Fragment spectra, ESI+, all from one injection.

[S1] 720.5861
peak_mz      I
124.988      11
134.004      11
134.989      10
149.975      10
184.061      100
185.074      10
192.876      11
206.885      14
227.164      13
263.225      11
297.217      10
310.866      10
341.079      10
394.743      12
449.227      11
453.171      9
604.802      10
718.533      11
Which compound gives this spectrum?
Tentatively the lipid PC O-32:0 (C40H82NO7P, [M+H]+). This scan alone may not settle the call. Estimated probability 0.66. Elutes at 7.7 min.
Annotated peaks: 227.164 = C13H23O3+; 263.225 = C17H29NO+•

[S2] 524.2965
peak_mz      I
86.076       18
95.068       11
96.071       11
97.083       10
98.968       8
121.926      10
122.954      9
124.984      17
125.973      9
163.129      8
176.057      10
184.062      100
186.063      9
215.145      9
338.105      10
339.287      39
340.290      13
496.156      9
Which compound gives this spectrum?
Ion formula probably C24H47NO9P+. This scan alone may not settle the call. Elutes at 6.8 min.

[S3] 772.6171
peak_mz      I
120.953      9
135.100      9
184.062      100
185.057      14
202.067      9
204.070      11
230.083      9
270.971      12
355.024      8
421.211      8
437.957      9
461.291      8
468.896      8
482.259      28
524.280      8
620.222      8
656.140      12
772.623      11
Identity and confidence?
Ion formula probably C44H87NO7P+. This scan alone may not settle the call. Elutes at 6.9 min.

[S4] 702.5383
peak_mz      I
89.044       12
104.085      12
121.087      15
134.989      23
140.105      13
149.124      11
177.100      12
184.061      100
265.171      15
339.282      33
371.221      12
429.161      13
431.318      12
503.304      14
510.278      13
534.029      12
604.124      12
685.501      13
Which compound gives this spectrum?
Ion formula probably C39H77NO7P+. This scan alone may not settle the call. Elutes at 7.8 min.

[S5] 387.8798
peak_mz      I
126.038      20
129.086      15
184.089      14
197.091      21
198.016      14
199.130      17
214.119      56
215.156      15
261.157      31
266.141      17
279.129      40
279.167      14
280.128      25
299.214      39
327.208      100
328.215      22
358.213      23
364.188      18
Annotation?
Formula: undetermined. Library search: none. Elutes at 3.4 min.

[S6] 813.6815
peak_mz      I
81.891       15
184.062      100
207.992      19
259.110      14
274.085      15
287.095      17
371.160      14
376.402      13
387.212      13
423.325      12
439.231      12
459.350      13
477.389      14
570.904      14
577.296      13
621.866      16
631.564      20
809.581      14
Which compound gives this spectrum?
Ion formula probably C47H94N2O6P+. This scan alone may not settle the call. Elutes at 7.1 min.

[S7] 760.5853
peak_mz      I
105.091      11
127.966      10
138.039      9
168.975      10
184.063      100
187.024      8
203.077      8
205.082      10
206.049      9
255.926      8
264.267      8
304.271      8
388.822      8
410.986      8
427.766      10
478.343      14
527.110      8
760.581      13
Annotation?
Ion formula probably C42H83NO8P+. Elutes at 7.5 min.

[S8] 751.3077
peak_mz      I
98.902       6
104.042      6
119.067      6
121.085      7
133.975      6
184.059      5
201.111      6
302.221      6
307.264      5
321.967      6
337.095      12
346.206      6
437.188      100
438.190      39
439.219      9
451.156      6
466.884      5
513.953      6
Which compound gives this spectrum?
Formula: undetermined. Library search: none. Elutes at 6.1 min.

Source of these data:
Source: Homo sapiens
Instrument: maXis
Method: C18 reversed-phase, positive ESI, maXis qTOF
Material: sputum
Study: Cross Sectional CF Sputum Samples
